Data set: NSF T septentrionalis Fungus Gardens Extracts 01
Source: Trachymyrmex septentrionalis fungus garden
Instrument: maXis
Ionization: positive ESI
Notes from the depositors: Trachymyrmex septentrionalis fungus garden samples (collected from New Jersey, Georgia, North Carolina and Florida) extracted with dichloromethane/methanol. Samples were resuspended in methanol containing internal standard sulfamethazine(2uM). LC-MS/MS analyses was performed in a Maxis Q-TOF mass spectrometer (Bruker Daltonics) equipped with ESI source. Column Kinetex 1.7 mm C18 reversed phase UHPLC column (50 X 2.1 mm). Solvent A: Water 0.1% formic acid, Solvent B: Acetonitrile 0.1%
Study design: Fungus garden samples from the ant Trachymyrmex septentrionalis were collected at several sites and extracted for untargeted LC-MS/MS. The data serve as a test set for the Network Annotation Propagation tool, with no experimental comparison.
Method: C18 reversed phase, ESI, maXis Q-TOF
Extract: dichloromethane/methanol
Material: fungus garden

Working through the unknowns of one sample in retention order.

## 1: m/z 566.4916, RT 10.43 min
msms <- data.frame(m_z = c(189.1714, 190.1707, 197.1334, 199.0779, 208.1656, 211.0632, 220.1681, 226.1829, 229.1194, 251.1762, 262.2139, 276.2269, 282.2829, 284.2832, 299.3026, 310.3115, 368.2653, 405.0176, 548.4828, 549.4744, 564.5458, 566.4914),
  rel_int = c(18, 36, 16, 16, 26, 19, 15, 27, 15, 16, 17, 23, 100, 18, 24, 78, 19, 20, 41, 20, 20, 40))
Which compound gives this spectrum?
Neutral losses: H2O to 548.4828. No formula scored well. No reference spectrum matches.

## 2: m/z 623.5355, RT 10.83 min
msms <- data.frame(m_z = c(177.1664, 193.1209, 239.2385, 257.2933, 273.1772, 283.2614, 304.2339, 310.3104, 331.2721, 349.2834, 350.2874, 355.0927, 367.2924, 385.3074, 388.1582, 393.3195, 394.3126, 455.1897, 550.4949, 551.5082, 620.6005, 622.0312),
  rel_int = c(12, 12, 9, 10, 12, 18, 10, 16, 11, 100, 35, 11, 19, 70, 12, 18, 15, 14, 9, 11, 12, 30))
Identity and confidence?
Ion formula probably C37H71N2O5+.

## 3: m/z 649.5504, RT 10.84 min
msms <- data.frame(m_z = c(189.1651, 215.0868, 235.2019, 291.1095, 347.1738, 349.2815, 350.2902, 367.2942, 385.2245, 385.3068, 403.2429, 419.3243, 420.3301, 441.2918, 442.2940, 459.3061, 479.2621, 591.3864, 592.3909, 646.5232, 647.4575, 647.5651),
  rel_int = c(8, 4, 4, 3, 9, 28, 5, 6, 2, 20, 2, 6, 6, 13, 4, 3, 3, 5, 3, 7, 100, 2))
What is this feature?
The ion is C39H73N2O5+. This scan alone may not settle the call. Some main peaks are unassigned, so the spectrum may be mixed.

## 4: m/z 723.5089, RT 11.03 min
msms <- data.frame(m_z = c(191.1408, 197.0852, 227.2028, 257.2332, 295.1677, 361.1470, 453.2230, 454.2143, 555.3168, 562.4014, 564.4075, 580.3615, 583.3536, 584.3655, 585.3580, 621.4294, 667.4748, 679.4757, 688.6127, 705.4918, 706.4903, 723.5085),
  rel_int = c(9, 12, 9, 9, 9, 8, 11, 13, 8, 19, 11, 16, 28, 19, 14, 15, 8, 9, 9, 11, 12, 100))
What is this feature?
Ion formula probably C45H72O5P+. Another ion of the same compound would help confirm this.

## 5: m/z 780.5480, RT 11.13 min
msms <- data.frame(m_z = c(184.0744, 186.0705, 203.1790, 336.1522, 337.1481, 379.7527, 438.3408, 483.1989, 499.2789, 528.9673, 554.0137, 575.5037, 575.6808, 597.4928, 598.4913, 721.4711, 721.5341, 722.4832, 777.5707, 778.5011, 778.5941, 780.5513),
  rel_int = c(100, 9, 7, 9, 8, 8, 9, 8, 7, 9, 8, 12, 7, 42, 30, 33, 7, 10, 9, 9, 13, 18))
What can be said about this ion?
Ion formula probably C42H80NNaO8P+.

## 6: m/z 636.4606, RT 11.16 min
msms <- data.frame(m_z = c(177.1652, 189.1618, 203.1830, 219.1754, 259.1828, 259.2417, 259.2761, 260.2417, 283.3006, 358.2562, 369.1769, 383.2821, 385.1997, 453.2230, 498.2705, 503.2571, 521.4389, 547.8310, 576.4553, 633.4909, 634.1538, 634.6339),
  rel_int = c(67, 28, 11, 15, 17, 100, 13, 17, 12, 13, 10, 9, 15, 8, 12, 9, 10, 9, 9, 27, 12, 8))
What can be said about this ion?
Ion formula probably C40H62NO5+.

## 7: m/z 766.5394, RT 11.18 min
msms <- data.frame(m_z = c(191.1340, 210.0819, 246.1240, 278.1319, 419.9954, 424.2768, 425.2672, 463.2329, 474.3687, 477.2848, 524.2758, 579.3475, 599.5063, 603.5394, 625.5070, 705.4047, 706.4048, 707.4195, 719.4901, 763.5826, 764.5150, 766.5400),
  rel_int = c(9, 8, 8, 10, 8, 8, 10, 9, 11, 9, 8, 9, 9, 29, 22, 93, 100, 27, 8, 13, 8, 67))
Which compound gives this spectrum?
Ion formula probably C43H77NO8P+. This scan alone may not settle the call. Some main peaks are unassigned, so the spectrum may be mixed.

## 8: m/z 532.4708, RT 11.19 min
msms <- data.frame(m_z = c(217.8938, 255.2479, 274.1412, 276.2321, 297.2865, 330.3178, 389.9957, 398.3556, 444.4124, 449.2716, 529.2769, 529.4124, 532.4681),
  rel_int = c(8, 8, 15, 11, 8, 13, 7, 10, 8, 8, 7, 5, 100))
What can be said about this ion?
Ion formula probably C32H63NNaO3+. Another ion of the same compound would help confirm this.

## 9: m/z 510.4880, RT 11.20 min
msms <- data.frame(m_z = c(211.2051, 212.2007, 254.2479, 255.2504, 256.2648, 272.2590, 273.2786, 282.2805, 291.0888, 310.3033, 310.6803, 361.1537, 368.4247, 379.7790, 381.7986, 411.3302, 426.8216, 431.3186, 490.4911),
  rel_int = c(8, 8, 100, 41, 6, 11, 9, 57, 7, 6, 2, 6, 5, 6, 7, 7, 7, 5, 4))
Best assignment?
Ion formula probably C32H64NO3+. This scan alone may not settle the call.
Fragment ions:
211.2051 = C14H27O+
212.2007 = C13H26NO+
254.2479 = C16H32NO+
272.2590 = C16H34NO2+
273.2786 = C17H37O2+
368.4247 = C25H54N+ loss of C7H10O3

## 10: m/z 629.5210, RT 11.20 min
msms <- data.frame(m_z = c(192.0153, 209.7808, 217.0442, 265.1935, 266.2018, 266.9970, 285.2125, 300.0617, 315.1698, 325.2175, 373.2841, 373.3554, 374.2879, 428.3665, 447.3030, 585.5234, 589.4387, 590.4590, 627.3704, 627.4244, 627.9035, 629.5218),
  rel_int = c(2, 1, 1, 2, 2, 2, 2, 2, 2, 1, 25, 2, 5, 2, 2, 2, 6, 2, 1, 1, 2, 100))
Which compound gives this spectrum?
Ion formula probably C37H70N2NaO4+. Another ion of the same compound would help confirm this.

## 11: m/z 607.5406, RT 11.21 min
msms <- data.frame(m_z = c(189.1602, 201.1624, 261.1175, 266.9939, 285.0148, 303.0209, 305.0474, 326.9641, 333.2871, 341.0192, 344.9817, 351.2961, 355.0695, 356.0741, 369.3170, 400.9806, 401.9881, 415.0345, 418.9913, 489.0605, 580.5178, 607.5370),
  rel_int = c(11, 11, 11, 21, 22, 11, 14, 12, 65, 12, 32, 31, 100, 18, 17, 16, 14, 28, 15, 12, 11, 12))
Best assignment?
Ion formula probably C37H71N2O4+. This scan alone may not settle the call. Some main peaks are unassigned, so the spectrum may be mixed.

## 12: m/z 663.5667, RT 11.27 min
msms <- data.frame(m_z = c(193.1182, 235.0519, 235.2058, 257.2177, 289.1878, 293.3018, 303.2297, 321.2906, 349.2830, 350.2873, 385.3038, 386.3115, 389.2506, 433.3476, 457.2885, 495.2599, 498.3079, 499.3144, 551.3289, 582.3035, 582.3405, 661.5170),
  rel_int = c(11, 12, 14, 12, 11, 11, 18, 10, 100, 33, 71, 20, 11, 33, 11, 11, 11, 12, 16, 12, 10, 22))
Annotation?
Ion formula probably C40H75N2O5+.

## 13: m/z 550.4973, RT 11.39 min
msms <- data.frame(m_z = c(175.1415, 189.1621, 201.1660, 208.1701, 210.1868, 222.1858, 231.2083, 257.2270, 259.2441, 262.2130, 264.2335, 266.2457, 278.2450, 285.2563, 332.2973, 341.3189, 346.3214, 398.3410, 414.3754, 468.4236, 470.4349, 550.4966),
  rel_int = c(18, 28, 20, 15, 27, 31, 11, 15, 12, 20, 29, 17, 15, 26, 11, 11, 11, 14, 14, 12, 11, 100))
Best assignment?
Ion formula probably C38H64NO+.

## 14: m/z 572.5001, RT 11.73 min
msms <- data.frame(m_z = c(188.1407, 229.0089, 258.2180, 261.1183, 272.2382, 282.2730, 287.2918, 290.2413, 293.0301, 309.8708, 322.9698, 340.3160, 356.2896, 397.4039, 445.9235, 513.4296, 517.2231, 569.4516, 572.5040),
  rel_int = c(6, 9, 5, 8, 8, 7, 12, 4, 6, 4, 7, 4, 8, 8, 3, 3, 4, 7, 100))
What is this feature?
Ion formula probably C35H67NNaO3+. Another ion of the same compound would help confirm this.

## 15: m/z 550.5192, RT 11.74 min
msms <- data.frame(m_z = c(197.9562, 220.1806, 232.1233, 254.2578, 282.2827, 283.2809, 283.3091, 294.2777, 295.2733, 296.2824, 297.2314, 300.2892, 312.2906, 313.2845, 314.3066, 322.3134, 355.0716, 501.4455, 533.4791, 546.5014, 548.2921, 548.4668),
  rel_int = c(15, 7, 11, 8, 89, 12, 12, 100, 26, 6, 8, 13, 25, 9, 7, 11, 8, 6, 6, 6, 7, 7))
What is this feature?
Probably Cer 35:2;O2, C35H67NO3, as [M+H]+.
